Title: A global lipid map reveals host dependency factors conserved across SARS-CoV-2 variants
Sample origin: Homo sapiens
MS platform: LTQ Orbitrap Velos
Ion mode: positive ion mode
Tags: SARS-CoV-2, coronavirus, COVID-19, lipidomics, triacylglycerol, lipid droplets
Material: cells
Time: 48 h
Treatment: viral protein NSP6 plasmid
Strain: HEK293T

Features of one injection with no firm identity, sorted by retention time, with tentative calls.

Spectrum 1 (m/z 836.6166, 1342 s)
Mz:95.086; ab:2 / Mz:146.983; ab:100; annotation:C2H5NaO4P+ / Mz:184.074; ab:24 / Mz:265.254; ab:2 / Mz:293.286; ab:3 / Mz:467.256; ab:5; annotation:C23H41NaO6P+ / Mz:631.570; ab:41 / Mz:652.596; ab:4 / Mz:653.551; ab:69 / Mz:777.544; ab:18; annotation:C43H79NaO8P+ loss of C3H9N / Mz:836.619; ab:7; annotation:precursor
Assignment: Likely formula C46H88NO8P ([M+Na]+, ion C46H88NNaO8P+). Likely class: Glycerophospholipids. This scan alone may not settle the call. Estimated probability 0.81.

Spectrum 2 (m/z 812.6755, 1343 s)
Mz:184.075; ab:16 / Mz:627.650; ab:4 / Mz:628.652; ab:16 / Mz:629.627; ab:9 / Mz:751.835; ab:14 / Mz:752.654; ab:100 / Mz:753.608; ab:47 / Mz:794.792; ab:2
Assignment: Best ion formula, uncertain: C47H92N2O6P+. The selected precursor is its M+1 isotope peak.

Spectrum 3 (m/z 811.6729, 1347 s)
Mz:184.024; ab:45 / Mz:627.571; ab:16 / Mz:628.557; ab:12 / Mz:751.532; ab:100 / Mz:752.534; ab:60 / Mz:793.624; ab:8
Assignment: Best ion formula, uncertain: C47H92N2O6P+. This scan alone may not settle the call. Some main peaks are unassigned, so the spectrum may be mixed.

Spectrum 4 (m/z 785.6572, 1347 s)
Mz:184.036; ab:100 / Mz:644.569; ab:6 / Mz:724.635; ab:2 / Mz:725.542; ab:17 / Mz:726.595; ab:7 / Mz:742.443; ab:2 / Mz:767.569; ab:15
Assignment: Best ion formula, uncertain: C45H90N2O6P+. This scan alone may not settle the call.

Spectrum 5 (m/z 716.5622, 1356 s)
Mz:325.302; ab:15 / Mz:339.364; ab:100; annotation:C23H47O+ / Mz:350.369; ab:13 / Mz:353.371; ab:31 / Mz:364.323; ab:89; annotation:C23H42NO2+ / Mz:367.404; ab:6 / Mz:392.359; ab:63 / Mz:404.346; ab:8 / Mz:698.638; ab:65
Assignment: Likely formula C40H78NO7P ([M+H]+, ion C40H79NO7P+). Likely class: Glycerophospholipids. This scan alone may not settle the call. Estimated probability 0.93.

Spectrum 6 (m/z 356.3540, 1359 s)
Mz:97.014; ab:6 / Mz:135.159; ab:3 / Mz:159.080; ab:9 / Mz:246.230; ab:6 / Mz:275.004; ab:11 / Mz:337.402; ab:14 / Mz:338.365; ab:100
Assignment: Composition C22H46NO2+; not identified further. Some main peaks are unassigned, so the spectrum may be mixed.

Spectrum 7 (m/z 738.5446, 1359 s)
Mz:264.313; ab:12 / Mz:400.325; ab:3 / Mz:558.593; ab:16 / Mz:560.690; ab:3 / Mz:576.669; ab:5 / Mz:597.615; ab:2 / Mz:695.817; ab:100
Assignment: Composition C40H78NNaO7P+; not identified further. This scan alone may not settle the call. Some main peaks are unassigned, so the spectrum may be mixed.

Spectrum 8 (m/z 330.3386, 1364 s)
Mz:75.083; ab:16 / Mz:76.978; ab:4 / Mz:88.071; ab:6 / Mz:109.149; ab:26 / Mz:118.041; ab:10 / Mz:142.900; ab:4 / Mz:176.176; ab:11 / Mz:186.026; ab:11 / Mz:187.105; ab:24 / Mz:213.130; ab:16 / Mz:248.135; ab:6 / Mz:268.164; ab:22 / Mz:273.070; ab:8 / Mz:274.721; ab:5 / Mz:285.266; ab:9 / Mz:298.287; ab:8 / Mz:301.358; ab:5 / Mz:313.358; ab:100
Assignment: Best ion formula, uncertain: C20H44NO2+. This scan alone may not settle the call. Some main peaks are unassigned, so the spectrum may be mixed.

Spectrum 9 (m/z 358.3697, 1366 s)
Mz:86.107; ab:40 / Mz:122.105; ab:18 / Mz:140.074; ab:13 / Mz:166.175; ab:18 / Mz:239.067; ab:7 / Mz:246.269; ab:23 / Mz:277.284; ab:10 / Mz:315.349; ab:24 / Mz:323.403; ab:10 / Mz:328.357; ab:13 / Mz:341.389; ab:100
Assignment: Best ion formula, uncertain: C22H48NO2+.

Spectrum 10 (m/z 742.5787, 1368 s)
Mz:266.256; ab:4 / Mz:350.225; ab:4 / Mz:353.388; ab:2 / Mz:364.266; ab:100; annotation:C25H34NO+ / Mz:365.296; ab:10 / Mz:376.257; ab:3 / Mz:378.267; ab:26; annotation:C22H36NO4+ / Mz:379.311; ab:44; annotation:C23H41NO3+• / Mz:390.271; ab:7 / Mz:392.250; ab:3 / Mz:393.329; ab:2 / Mz:404.286; ab:8 / Mz:683.508; ab:6 / Mz:698.554; ab:5; annotation:C40H77NO6P+ loss of C2H4O / Mz:699.526; ab:3 / Mz:724.584; ab:20
Assignment: Likely the lipid PE 37:1 (C42H82NO8P, [M+H-H2O]+). Estimated probability 0.77.

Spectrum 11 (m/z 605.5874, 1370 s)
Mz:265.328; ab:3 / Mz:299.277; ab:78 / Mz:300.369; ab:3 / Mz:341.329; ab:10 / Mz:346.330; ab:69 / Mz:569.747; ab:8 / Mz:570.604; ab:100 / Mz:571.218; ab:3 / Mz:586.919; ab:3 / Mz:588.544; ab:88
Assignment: Likely inorganic or metal-containing ion. This scan alone may not settle the call. Estimated probability 0.78.

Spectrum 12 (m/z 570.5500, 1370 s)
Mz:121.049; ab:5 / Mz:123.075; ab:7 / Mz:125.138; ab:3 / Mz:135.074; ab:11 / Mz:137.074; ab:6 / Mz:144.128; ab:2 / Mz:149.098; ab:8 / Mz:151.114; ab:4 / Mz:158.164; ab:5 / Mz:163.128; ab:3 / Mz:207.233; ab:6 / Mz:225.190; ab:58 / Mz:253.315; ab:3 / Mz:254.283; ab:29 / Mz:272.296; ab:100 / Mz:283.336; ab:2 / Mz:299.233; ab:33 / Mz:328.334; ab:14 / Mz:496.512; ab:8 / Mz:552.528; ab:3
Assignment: Best ion formula, uncertain: C35H72NO4+. This scan alone may not settle the call.

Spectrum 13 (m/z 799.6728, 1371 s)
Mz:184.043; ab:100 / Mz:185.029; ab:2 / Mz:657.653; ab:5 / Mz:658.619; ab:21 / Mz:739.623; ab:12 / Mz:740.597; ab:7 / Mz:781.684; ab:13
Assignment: Best ion formula, uncertain: C46H92N2O6P+. This scan alone may not settle the call.

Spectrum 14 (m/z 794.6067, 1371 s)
Mz:95.086; ab:6; annotation:C7H11+ / Mz:97.065; ab:4 / Mz:97.102; ab:3 / Mz:107.086; ab:2 / Mz:109.102; ab:4; annotation:C8H13+ / Mz:111.117; ab:2 / Mz:120.967; ab:6 / Mz:121.102; ab:4; annotation:C9H13+ / Mz:123.117; ab:2 / Mz:135.118; ab:4; annotation:C10H15+ / Mz:146.983; ab:100; annotation:C2H5NaO4P+ / Mz:164.009; ab:11; annotation:C2H8NNaO4P+ / Mz:279.270; ab:27; annotation:C19H35O+ / Mz:307.301; ab:5; annotation:C21H39O+ / Mz:589.558; ab:21 / Mz:611.541; ab:16; annotation:C39H72NaO3+ / Mz:631.569; ab:9 / Mz:653.551; ab:12 / Mz:735.534; ab:86; annotation:C41H77NaO7P+ loss of C3H9N / Mz:751.529; ab:3 / Mz:794.607; ab:13; annotation:precursor
Assignment: Tentatively the lipid PC O-36:2 (C44H86NO7P, [M+Na]+). Estimated probability 0.64.

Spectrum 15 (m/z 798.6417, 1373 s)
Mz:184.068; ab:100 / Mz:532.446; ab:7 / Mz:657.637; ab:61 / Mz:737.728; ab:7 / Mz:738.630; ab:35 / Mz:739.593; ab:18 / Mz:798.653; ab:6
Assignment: Composition C46H89NO7P+; not identified further. This scan alone may not settle the call.

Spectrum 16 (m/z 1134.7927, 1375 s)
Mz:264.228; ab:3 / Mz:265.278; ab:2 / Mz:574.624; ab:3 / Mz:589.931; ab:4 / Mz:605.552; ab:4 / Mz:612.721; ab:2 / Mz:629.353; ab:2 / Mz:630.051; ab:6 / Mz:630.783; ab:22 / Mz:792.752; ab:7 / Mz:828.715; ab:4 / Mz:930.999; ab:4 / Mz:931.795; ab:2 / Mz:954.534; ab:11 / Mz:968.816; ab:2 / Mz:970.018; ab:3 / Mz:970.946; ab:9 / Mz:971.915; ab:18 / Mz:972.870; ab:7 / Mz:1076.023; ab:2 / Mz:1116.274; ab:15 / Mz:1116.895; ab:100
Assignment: Best ion formula, uncertain: C60H112NO18+. This scan alone may not settle the call.

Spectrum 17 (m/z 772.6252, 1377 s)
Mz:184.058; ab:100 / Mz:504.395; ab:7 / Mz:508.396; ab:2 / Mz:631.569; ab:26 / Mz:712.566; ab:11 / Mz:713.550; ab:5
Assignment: Best ion formula, uncertain: C44H87NO7P+. This scan alone may not settle the call.

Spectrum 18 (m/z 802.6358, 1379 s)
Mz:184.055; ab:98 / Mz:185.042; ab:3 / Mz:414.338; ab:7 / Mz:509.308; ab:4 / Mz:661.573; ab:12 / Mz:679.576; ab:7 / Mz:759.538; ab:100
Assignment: Best ion formula, uncertain: C45H89NO8P+. This scan alone may not settle the call. Some main peaks are unassigned, so the spectrum may be mixed.

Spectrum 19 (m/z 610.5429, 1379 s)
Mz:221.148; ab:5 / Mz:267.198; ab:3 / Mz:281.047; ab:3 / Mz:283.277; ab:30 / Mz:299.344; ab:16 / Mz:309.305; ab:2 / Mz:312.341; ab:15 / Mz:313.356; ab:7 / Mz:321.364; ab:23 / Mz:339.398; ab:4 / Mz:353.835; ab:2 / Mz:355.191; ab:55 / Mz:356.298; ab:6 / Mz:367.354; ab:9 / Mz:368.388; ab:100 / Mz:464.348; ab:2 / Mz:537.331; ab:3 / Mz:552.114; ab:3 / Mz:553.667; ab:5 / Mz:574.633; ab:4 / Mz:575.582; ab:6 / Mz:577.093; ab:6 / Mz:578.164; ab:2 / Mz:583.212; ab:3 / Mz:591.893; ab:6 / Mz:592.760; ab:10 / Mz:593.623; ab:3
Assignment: Composition C37H72NO5+; not identified further. This scan alone may not settle the call.
